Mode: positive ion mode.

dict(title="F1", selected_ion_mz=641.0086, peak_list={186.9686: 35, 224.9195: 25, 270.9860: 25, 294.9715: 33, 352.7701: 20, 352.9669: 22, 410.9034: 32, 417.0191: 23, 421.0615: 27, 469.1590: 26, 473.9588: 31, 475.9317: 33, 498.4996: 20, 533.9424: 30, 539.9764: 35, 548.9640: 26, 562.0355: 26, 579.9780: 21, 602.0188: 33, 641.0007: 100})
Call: Reads as inorganic or metal-containing ion. tR 1.8 min.

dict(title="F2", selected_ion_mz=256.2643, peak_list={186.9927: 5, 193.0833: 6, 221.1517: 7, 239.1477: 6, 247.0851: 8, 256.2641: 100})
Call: Best ion formula, uncertain: C16H34NO+. A better scan would help confirm this. tR 6.9 min.

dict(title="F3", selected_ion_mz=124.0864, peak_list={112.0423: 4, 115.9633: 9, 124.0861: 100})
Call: Best ion formula, uncertain: C6H10N3+. A better scan would help confirm this. tR 7.4 min.

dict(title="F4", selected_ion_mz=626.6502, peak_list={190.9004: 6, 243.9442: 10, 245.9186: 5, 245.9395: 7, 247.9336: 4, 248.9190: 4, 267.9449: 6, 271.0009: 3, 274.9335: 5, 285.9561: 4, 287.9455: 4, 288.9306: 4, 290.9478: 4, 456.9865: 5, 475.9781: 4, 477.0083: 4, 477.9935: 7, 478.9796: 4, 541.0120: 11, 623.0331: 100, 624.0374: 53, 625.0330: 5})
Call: Reads as inorganic or metal-containing ion. tR 8.7 min.

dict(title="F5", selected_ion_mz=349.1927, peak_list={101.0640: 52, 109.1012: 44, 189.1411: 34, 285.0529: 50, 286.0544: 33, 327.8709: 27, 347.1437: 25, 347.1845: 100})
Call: Best ion formula, uncertain: C22H25N2O2+. A better scan would help confirm this. tR 10.1 min.

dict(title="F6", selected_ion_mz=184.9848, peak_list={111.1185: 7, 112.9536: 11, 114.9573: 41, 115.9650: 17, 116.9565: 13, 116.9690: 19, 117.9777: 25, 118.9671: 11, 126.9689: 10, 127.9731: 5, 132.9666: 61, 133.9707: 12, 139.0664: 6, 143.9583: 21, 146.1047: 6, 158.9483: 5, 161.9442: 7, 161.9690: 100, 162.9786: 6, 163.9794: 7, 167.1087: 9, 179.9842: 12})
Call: Reads as inorganic or metal-containing ion. tR 10.3 min.

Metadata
Run details: blank or medium control
